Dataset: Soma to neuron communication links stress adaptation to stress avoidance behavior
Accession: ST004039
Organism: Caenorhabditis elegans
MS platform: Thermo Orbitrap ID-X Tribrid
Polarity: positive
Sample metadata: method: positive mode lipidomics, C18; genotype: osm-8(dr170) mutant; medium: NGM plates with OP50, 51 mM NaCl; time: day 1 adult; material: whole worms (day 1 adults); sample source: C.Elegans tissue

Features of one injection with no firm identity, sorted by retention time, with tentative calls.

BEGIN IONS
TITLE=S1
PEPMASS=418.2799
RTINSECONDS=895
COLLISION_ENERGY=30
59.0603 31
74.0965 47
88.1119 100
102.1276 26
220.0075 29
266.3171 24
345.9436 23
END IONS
Low-mass fragments fit 102.1276 C6H16N+, 88.1119 C5H14N+, 74.0965 C4H12N+, 59.0603 C2H7N2+. The spectrum may be mixed.

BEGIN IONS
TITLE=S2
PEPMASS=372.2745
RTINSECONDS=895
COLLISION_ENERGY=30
88.1123 100 C5H14N+
93.6460 24
94.5612 21
102.1277 26 C6H16N+
173.2836 22
END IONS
Ion formula probably C20H38NO5+. Confidence 0.62. The spectrum may be mixed.

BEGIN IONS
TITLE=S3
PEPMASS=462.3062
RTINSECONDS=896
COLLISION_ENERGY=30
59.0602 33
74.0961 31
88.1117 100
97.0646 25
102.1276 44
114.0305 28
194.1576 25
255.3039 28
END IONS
Low-mass fragments fit 102.1276 C6H16N+, 97.0646 C6H9O+, 88.1117 C5H14N+, 74.0961 C4H12N+, 59.0602 C2H7N2+.

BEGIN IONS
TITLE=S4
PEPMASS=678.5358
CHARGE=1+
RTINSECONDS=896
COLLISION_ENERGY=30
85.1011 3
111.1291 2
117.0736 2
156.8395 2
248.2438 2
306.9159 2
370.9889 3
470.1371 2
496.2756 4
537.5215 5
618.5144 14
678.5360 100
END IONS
Composition C39H74NaO7+; not identified further. The selected precursor is its M+1 isotope peak.

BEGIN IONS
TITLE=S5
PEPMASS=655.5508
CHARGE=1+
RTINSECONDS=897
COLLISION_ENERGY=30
81.0894 22
83.0491 24 C5H7O+
95.0489 20 C6H7O+
113.0593 100 C6H9O2+
173.0819 33
351.2413 20
373.1239 23
468.3698 31
END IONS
Ion formula probably C39H75O7+. This ion alone may not settle the call. Confidence 0.80.

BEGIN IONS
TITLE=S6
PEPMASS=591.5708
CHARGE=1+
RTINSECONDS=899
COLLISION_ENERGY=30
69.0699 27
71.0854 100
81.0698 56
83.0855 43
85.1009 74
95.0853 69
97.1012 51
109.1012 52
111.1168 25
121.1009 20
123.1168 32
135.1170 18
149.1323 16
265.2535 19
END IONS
Low-mass fragments fit 149.1323 C11H17+, 135.1170 C10H15+, 123.1168 C9H15+, 121.1009 C9H13+, 111.1168 C8H15+, 109.1012 C8H13+, 97.1012 C7H13+, 95.0853 C7H11+, 85.1009 C6H13+, 83.0855 C6H11+, 81.0698 C6H9+, 71.0854 C5H11+, 69.0699 C5H9+.

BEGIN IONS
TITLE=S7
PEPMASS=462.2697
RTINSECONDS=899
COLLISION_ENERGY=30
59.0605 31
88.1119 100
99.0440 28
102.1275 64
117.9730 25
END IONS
Low-mass fragments fit 102.1275 C6H16N+, 99.0440 C5H7O2+, 88.1119 C5H14N+, 59.0605 C2H7N2+. The spectrum may be mixed.

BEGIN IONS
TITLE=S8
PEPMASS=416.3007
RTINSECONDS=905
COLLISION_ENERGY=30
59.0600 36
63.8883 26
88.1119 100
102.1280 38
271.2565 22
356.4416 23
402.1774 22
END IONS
Low-mass fragments fit 102.1280 C6H16N+, 88.1119 C5H14N+, 59.0600 C2H7N2+. The spectrum may be mixed.

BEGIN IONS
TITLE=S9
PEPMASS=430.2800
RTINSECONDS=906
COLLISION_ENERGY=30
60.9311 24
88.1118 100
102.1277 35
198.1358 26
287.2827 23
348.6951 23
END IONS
Low-mass fragments fit 102.1277 C6H16N+, 88.1118 C5H14N+. The spectrum may be mixed.

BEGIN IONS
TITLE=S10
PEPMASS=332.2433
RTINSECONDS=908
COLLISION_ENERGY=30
88.1120 100 C5H14N+
110.8886 29
135.8235 30
268.0745 30
END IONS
Ion formula probably C17H34NO5+. A better scan would help confirm this. Confidence 0.87. The spectrum may be mixed.

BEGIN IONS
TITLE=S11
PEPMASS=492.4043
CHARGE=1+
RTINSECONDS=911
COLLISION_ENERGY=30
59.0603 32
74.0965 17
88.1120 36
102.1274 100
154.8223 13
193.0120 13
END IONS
Ion formula probably C30H54NO4+. Confidence 0.80. The spectrum may be mixed.

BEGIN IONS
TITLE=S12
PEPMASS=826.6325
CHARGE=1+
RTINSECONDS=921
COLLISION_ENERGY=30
184.0733 100 C5H15NO4P+
END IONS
Ion formula probably C47H89NO8P+.

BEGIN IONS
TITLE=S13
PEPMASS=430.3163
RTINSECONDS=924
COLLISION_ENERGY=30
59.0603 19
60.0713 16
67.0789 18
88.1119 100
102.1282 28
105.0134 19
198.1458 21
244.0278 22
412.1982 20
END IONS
Low-mass fragments fit 88.1119 C5H14N+, 59.0603 C2H7N2+. The spectrum may be mixed.

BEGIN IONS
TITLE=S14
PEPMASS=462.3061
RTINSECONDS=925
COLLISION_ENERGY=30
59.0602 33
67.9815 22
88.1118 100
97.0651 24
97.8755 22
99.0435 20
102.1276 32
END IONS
Low-mass fragments fit 102.1276 C6H16N+, 99.0435 C5H7O2+, 97.0651 C6H9O+, 88.1118 C5H14N+, 59.0602 C2H7N2+. The spectrum may be mixed.

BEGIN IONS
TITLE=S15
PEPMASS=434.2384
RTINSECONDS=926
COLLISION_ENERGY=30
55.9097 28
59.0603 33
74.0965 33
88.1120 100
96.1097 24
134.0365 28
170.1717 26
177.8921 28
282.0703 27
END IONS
Low-mass fragments fit 88.1120 C5H14N+, 74.0965 C4H12N+, 59.0603 C2H7N2+. The spectrum may be mixed.

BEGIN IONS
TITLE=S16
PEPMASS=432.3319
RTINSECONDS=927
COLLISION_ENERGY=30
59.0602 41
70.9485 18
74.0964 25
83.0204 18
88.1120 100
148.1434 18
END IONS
Low-mass fragments fit 88.1120 C5H14N+, 74.0964 C4H12N+, 59.0602 C2H7N2+. The spectrum may be mixed.

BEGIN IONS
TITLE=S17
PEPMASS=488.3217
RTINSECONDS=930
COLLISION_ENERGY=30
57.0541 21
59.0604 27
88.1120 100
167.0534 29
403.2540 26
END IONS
Low-mass fragments fit 88.1120 C5H14N+, 59.0604 C2H7N2+. The spectrum may be mixed.

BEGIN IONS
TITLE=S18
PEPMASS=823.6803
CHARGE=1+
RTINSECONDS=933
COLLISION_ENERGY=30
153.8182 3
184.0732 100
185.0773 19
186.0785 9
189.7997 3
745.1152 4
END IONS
Likely formula C45H93N2O8P ([M+H]+, ion C45H94N2O8P+). Class: Glycerophospholipids. The selected precursor is its M+2 isotope peak. Confidence 0.77.

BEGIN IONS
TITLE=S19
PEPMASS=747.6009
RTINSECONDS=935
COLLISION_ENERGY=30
95.0852 5 C7H11+
97.1005 4
231.9966 4
250.2527 71 C17H32N+
280.2637 5 C18H34NO+
362.3381 4
380.3527 16 C24H46NO2+
445.5088 3
558.5624 5
570.5592 5 C39H72NO+ loss of C2H12NO6P
588.5709 94 C39H74NO2+ loss of C2H10NO5P
589.5724 9
606.5778 100
607.5893 7
END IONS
Composition C41H84N2O7P+; not identified further. Class: Organic phosphoric acids and derivatives. Confidence 0.98.

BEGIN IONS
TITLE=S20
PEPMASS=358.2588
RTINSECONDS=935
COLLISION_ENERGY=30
59.0602 32
60.8531 25
88.1119 100 C5H14N+
178.5521 25
END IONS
Ion formula probably C19H36NO5+. This ion alone may not settle the call. Confidence 0.83. The spectrum may be mixed.

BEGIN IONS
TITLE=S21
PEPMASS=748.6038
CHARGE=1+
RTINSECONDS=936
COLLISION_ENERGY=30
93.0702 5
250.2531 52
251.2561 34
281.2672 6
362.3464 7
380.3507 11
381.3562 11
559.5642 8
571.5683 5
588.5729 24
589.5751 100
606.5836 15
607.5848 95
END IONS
Composition C41H84N2O7P+; not identified further. The selected precursor is its M+1 isotope peak.

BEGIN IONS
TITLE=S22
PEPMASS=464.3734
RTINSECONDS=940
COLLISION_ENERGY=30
74.0964 100 C4H12N+
88.1122 68 C5H14N+
90.1551 29
238.4387 37
280.4351 28
END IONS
Ion formula probably C28H50NO4+. Confidence 0.85. The spectrum may be mixed.

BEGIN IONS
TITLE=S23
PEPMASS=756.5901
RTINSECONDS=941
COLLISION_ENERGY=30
83.0854 30 C6H11+
97.1011 34 C7H13+
111.1167 37 C8H15+
183.0853 24
196.8631 22
615.5699 100 C41H75O3+ loss of C2H8NO4P
END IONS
Ion formula probably C43H83NO7P+. Class: Glycerophospholipids. Confidence 0.90.

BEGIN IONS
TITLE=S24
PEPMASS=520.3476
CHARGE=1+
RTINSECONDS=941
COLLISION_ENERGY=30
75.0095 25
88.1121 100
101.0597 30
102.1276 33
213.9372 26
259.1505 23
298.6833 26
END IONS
Low-mass fragments fit 102.1276 C6H16N+, 101.0597 C5H9O2+, 88.1121 C5H14N+. The spectrum may be mixed.

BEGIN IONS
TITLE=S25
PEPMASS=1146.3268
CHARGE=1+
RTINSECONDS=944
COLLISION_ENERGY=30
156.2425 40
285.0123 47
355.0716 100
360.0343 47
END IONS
Reads as siloxane background ion. A better scan would help confirm this. Confidence 0.93.

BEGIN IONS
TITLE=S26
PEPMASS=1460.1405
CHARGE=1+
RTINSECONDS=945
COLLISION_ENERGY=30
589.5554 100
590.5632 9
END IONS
Ion formula probably C82H161N2O14P2+. This ion alone may not settle the call. Some main peaks are unassigned, so the spectrum may be mixed.

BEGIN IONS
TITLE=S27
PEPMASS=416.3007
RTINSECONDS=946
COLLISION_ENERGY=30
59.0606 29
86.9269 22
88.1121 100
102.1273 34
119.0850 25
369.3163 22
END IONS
Low-mass fragments fit 119.0850 C9H11+, 102.1273 C6H16N+, 88.1121 C5H14N+, 59.0606 C2H7N2+. The spectrum may be mixed.

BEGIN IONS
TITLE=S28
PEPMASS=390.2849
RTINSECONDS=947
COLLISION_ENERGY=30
57.0700 9 C4H9+
71.0855 10 C5H11+
88.1120 8 C5H14N+
101.0517 4
101.0595 3
149.0232 100 C8H5O3+
167.0337 17 C8H7O4+
END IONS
Ion formula probably C20H40NO6+. This ion alone may not settle the call. Confidence 0.80. The spectrum may be mixed.

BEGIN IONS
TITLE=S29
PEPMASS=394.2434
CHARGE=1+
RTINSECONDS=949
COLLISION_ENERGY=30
72.9908 59
88.1116 65 C5H14N+
133.0865 100 C6H13O3+
195.1217 77 C8H19O5+ loss of C10H17NO3
224.1544 76
343.8155 64
END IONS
Ion formula probably C18H36NO8+. This ion alone may not settle the call. Confidence 0.65. The spectrum may be mixed.
